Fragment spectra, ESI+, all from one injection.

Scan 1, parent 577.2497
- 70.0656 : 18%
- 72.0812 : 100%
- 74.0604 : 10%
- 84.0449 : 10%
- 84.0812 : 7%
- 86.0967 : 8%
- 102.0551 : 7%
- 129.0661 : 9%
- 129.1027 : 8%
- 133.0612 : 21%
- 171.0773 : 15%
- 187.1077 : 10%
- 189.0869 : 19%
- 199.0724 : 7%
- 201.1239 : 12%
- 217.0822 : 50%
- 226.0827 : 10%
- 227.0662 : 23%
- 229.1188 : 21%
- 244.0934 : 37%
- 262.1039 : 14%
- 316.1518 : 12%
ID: Likely formula C22H36N6O12 ([M+H]+, ion C22H37N6O12+). Estimated probability 0.89. It comes off at 0.7 min.
Peaks: m/z 70.0656 C4H8N+; m/z 72.0812 C4H10N+; m/z 74.0604 C3H8NO+; m/z 84.0449 C4H6NO+; m/z 84.0812 C5H10N+; m/z 86.0967 C5H12N+; m/z 102.0551 C4H8NO2+; m/z 129.0661 C5H9N2O2+; m/z 129.1027 C6H13N2O+; m/z 133.0612 C4H9N2O3+; m/z 171.0773 C7H11N2O3+; m/z 187.1077 C8H15N2O3+; m/z 189.0869 C7H13N2O4+; m/z 201.1239 C9H17N2O3+; m/z 217.0822 C8H13N2O5+; m/z 226.0827 C9H12N3O4+; m/z 227.0662 C9H11N2O5+; m/z 229.1188 C10H17N2O4+; m/z 244.0934 C9H14N3O5+; m/z 262.1039 C9H16N3O6+
Possible structures for C22H36N6O12 [M+H]+ (probability): CC(C)C(NC(=O)C(CC(=O)O)NC(=O)C(N)C(C)O)C(=O)NC(CCC(=O)O)C(=O)NC(CC(N)=O)C(=O)O (in silico) (0.10); none of these (0.90)

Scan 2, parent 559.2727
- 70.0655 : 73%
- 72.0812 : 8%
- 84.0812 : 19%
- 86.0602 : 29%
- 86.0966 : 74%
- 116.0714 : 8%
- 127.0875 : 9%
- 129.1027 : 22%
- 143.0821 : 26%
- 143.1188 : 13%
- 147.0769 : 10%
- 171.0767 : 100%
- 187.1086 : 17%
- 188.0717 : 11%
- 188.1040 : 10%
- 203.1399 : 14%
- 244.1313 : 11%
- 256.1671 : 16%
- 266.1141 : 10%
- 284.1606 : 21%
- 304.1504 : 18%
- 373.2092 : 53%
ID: Likely formula C23H38N6O10 ([M+H]+, ion C23H39N6O10+). Likely class: Carboxylic acids and derivatives. Estimated probability 0.88. It comes off at 1.3 min.
Peaks: m/z 70.0655 C4H8N+; m/z 72.0812 C4H10N+; m/z 84.0812 C5H10N+; m/z 86.0602 C4H8NO+; m/z 86.0966 C5H12N+; m/z 116.0714 C5H10NO2+; m/z 127.0875 C6H11N2O+; m/z 129.1027 C6H13N2O+; m/z 143.0821 C6H11N2O2+; m/z 143.1188 C7H15N2O+; m/z 147.0769 C5H11N2O3+; m/z 171.0767 C7H11N2O3+; m/z 187.1086 C8H15N2O3+; m/z 188.0717 C11H10NO2+; m/z 188.1040 C7H14N3O3+; m/z 203.1399 C9H19N2O3+; m/z 266.1141 C12H16N3O4+; m/z 284.1606 C13H22N3O4+; m/z 304.1504 C12H22N3O6+; m/z 373.2092 C16H29N4O6+

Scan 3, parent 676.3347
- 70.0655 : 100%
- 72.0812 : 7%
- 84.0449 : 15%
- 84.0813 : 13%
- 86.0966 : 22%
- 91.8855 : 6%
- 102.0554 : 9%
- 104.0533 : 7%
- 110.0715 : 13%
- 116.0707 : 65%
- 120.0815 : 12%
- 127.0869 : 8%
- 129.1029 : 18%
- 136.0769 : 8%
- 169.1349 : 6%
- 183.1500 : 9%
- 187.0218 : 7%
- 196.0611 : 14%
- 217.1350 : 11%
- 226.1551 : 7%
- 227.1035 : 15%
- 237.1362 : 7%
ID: Fragments with one fitting formula: 129.1029 C6H13N2O+, 127.0869 C6H11N2O+, 120.0815 C8H10N+, 116.0707 C5H10NO2+, 110.0715 C5H8N3+, 102.0554 C4H8NO2+, 86.0966 C5H12N+, 84.0813 C5H10N+, 84.0449 C4H6NO+, 72.0812 C4H10N+, 70.0655 C4H8N+. It comes off at 4.8 min.

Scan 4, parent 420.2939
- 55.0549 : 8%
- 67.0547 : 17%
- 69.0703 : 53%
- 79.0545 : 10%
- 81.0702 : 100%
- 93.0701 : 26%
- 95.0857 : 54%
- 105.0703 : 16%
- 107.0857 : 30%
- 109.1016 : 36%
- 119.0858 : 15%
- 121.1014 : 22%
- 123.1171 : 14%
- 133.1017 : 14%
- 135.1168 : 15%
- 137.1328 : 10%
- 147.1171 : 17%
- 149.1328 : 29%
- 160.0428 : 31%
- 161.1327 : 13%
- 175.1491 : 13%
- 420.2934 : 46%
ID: Ranked ion formulas (unconfirmed): C25H42NO2S+ (score 0.57, explains 96%). If right, neutral C25H41NO2S, [M+H]+. Assuming C25H42NO2S+: fragments: 175.1491 C13H19+, 161.1327 C12H17+, 160.0428 C6H10NO2S+, 149.1328 C11H17+, 147.1171 C11H15+, 137.1328 C10H17+, 135.1168 C10H15+, 133.1017 C10H13+, 123.1171 C9H15+, 121.1014 C9H13+, 119.0858 C9H11+, 109.1016 C8H13+, 107.0857 C8H11+, 105.0703 C8H9+, 95.0857 C7H11+, 93.0701 C7H9+, 81.0702 C6H9+, 79.0545 C6H7+, 69.0703 C5H9+, 67.0547 C5H7+, 55.0549 C4H7+. It comes off at 11.8 min.

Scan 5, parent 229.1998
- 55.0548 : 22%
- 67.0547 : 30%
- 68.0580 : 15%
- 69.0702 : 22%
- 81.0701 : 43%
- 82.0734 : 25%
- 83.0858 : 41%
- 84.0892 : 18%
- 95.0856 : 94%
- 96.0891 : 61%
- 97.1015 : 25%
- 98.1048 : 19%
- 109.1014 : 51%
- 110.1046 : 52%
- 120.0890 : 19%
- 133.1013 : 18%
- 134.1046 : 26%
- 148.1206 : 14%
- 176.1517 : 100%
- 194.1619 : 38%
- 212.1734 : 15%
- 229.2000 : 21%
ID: Ion formula C13H26NO2+; adduct and structure open. The selected precursor is its M+1 isotope peak. It comes off at 12.0 min.

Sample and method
Source: Bacteroides thetaiotaomicron
Mass spectrometer: Q Exactive
Preparation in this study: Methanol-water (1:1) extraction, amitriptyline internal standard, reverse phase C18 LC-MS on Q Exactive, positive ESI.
Sample metadata: strain: VPI-5482; time: 0 h; method: C18 reverse phase, positive ESI, Q Exactive; dose: 20 uL; medium: diluted BHI; material: culture supernatant; setting: anaerobic; extract: methanol-water (1:1); treatment: none (BHI only)
Study: Bacteroides thetaiotaomicron
Repository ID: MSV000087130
